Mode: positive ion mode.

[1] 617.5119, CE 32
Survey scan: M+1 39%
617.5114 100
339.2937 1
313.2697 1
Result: The ion is C37H70NaO5+. A better scan would help confirm this. Retention time: 991 s.

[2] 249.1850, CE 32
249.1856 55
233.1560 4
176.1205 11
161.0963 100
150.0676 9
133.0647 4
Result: Ion C16H25O2+, likely [M+H]+ of C16H24O2; structure open. The spectrum may be mixed. Retention time: 991 s.
Assigned peaks: 133.0647: C9H9O+ | 161.0963: C11H13O+ loss of C5H12O | 176.1205: C12H16O+• | 249.1856: C16H25O2+ precursor

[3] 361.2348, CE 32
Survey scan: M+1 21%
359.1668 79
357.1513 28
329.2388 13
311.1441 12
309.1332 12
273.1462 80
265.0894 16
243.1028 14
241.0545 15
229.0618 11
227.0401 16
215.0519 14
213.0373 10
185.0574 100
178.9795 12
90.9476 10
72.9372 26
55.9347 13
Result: Tentative composition C20H34NaO4+. A better scan would help confirm this. Retention time: 992 s.

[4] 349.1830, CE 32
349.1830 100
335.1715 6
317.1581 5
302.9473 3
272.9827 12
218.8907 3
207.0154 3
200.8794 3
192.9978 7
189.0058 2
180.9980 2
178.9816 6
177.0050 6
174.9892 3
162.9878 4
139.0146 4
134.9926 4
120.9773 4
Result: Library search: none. No formula scored well. Losses from the precursor: CH4O to 317.1581. The spectrum may be mixed. Retention time: 992 s.

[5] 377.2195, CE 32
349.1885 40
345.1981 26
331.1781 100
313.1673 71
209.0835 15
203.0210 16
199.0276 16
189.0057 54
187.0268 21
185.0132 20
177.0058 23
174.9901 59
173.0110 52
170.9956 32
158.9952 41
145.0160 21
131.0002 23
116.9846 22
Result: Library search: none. Formula candidates: C17H34N2O5P+ (score 0.27, explains 88%). Losses from the precursor: C2H4 to 349.1885, C2H6O to 331.1781. The spectrum may be mixed. Retention time: 992 s.

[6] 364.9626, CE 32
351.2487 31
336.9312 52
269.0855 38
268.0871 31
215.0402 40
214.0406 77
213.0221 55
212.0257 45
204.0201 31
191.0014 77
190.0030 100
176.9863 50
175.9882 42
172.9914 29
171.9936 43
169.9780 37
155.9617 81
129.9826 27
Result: Likely inorganic or metal-containing ion. A better scan would help confirm this. The spectrum may be mixed. Retention time: 992 s.

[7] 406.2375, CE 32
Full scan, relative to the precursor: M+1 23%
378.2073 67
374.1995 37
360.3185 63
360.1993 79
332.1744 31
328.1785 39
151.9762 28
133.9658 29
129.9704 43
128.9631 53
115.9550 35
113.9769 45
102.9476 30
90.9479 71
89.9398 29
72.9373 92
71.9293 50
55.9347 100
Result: Reads as iron adduct ion (FeC18H39N4ONa+). Retention time: 993 s.

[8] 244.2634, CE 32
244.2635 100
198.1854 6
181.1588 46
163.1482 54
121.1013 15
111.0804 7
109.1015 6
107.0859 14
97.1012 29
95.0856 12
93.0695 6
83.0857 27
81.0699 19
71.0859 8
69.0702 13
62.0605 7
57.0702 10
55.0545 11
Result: The ion is C15H34NO+. A better scan would help confirm this. The spectrum may be mixed. Retention time: 994 s.

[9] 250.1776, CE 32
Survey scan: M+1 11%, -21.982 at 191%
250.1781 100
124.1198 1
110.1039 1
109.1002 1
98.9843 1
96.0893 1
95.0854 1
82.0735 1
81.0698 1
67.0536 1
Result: The ion is C13H25NNaO2+. Another ion of the same compound would help confirm this. Retention time: 994 s.

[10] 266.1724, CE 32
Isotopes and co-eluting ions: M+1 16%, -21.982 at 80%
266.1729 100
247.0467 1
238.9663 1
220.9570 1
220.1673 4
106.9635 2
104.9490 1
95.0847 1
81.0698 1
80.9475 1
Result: The ion is C13H25NNaO3+. Another ion of the same compound would help confirm this. Retention time: 995 s.

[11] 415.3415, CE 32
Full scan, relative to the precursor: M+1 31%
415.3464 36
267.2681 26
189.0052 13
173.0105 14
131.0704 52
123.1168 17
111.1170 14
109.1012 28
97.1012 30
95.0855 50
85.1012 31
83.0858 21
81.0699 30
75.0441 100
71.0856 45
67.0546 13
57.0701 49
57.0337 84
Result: Tentative composition C24H47O5+. Retention time: 995 s.
Assigned peaks: 57.0337: C3H5O+ | 57.0701: C4H9+ | 67.0546: C5H7+ | 71.0856: C5H11+ | 75.0441: C3H7O2+ | 81.0699: C6H9+ | 83.0858: C6H11+ | 85.1012: C6H13+ | 95.0855: C7H11+ | 97.1012: C7H13+ | 109.1012: C8H13+ | 111.1170: C8H15+ | 123.1168: C9H15+ | 131.0704: C6H11O3+ | 267.2681: C18H35O+ | 415.3464: C24H47O5+ precursor

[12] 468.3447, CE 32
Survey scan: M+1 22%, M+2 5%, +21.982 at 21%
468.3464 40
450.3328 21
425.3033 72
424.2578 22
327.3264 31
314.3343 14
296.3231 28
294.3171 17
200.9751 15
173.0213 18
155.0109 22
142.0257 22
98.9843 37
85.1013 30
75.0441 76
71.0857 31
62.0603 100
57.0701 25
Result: A weak lead: LPE O-18:0, C23H50NO6P, [M+H]+. Retention time: 995 s.
Assigned peaks: 57.0701: C4H9+ | 62.0603: C2H8NO+ | 71.0857: C5H11+ | 75.0441: C3H7O2+ | 85.1013: C6H13+ | 98.9843: H4O4P+ | 142.0257: C2H9NO4P+ | 155.0109: C3H8O5P+ | 173.0213: C3H10O6P+ | 327.3264: C21H43O2+ | 425.3033: C21H46O6P+ loss of C2H5N | 468.3464: C23H51NO6P+ precursor

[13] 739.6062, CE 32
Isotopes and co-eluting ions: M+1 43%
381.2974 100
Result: Likely the lipid MG 18:0 (C21H42O4, [2M+Na]+). Another ion of the same compound would help confirm this. Retention time: 995 s.
Assigned peaks: 381.2974: C21H42NaO4+

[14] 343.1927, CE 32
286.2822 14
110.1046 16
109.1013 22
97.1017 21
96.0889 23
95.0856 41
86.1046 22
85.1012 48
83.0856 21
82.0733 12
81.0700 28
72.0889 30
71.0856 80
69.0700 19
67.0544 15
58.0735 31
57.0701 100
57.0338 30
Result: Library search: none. Formula candidates: C21H28ClN2+ (score 0.11, explains 61%). By mass alone: 109.1013 C8H13+, 97.1017 C7H13+, 95.0856 C7H11+, 85.1012 C6H13+, 83.0856 C6H11+, 81.0700 C6H9+, 71.0856 C5H11+, 69.0700 C5H9+, 67.0544 C5H7+, 57.0701 C4H9+, 57.0338 C3H5O+. The spectrum may be mixed. Retention time: 995 s.

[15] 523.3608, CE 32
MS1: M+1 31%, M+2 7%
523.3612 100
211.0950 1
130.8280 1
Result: Tentative composition C28H52NaO7+. Retention time: 996 s.
Assigned peaks: 211.0950: C9H16NaO4+ | 523.3612: C28H52NaO7+ precursor

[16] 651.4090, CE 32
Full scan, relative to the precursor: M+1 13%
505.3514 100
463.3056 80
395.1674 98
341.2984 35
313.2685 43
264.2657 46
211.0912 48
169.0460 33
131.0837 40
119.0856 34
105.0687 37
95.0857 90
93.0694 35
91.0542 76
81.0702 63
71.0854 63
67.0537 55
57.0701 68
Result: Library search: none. No formula scored well. Losses from the precursor: C6H10O4 to 505.3514. By mass alone: 119.0856 C9H11+, 95.0857 C7H11+, 93.0694 C7H9+, 91.0542 C7H7+, 81.0702 C6H9+, 71.0854 C5H11+, 67.0537 C5H7+, 57.0701 C4H9+. Retention time: 999 s.

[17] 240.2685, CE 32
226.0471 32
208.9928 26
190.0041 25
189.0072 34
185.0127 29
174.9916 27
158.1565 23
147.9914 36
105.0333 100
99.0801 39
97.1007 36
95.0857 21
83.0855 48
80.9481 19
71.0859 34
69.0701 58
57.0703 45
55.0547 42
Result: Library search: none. No formula scored well. By mass alone: 97.1007 C7H13+, 83.0855 C6H11+, 71.0859 C5H11+, 69.0701 C5H9+, 57.0703 C4H9+, 55.0547 C4H7+. The spectrum may be mixed. Retention time: 999 s.

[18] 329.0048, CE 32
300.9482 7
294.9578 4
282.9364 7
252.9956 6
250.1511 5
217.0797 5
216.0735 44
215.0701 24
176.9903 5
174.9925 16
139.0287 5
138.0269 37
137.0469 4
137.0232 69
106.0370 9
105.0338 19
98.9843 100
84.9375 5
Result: Likely inorganic or metal-containing ion. A better scan would help confirm this. The spectrum may be mixed. Retention time: 1000 s.

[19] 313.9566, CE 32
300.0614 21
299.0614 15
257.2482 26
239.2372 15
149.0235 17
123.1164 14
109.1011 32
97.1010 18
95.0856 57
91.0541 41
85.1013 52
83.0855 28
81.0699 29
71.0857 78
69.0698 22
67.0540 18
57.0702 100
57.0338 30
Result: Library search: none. No formula scored well. By mass alone: 109.1011 C8H13+, 97.1010 C7H13+, 95.0856 C7H11+, 91.0541 C7H7+, 85.1013 C6H13+, 83.0855 C6H11+, 81.0699 C6H9+, 71.0857 C5H11+, 69.0698 C5H9+, 67.0540 C5H7+, 57.0702 C4H9+, 57.0338 C3H5O+. The spectrum may be mixed. Retention time: 1000 s.

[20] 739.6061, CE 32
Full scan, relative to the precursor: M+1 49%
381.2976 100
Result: Likely the lipid MG 18:0 (C21H42O4, [2M+Na]+). Another ion of the same compound would help confirm this. Retention time: 1000 s.
Assigned peaks: 381.2976: C21H42NaO4+

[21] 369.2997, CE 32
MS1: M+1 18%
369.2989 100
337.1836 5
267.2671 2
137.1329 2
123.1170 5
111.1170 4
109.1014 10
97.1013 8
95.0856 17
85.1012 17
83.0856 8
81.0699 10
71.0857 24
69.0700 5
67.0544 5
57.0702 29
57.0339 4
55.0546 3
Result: Ion C22H41O4+, likely [M+H]+ of C22H40O4; structure open. Retention time: 1001 s.
Assigned peaks: 55.0546: C4H7+ | 57.0339: C3H5O+ | 57.0702: C4H9+ | 67.0544: C5H7+ | 69.0700: C5H9+ | 71.0857: C5H11+ | 81.0699: C6H9+ | 83.0856: C6H11+ | 85.1012: C6H13+ | 95.0856: C7H11+ | 97.1013: C7H13+ | 109.1014: C8H13+ | 111.1170: C8H15+ | 123.1170: C9H15+ | 137.1329: C10H17+ | 369.2989: C22H41O4+ precursor
Possible structures for C22H40O4 [M+H]+ (probability): [(3S)-2-oxooxolan-3-yl] octadecanoate, CCCCCCCCCCCCCCCCCC(=O)OC1CCOC1=O 0.27 | other 0.73

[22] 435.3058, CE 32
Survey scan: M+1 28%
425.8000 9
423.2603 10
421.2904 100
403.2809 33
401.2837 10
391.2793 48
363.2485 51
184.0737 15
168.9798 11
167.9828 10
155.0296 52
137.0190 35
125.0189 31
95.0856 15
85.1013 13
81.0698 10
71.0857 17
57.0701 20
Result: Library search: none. No formula scored well. Losses from the precursor: CH4O to 403.2809. By mass alone: 95.0856 C7H11+, 85.1013 C6H13+, 81.0698 C6H9+, 71.0857 C5H11+, 57.0701 C4H9+. Retention time: 1001 s.

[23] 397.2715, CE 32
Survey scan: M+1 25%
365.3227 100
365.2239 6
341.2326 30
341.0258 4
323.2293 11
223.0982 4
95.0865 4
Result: The ion is C21H42KO4+. Another ion of the same compound would help confirm this. Much of the strong signal is not assigned to this ion. Retention time: 1001 s.

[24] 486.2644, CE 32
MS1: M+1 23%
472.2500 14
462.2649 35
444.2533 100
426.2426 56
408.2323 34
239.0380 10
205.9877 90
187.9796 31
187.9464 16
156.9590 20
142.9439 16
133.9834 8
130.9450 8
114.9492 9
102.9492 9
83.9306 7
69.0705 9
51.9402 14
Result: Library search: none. No formula scored well. Losses from the precursor: C2H2O to 444.2533, C2H4O2 to 426.2426. By mass alone: 69.0705 C5H9+. Retention time: 1002 s.

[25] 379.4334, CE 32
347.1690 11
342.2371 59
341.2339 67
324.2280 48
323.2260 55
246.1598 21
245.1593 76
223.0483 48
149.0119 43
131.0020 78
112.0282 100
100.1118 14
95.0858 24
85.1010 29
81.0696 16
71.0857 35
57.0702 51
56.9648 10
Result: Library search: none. No formula scored well. By mass alone: 100.1118 C6H14N+, 95.0858 C7H11+, 85.1010 C6H13+, 81.0696 C6H9+, 71.0857 C5H11+, 57.0702 C4H9+. Retention time: 1002 s.

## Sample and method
Acquired on: Thermo Q Exactive HF-X Orbitrap
Sample metadata: run type: pooled QC; material: Seminal plasma; chromatography: Reversed phase; Acquity UPLC HSS T3 C18 (100 x 2.1mm, 1.8um)
Project: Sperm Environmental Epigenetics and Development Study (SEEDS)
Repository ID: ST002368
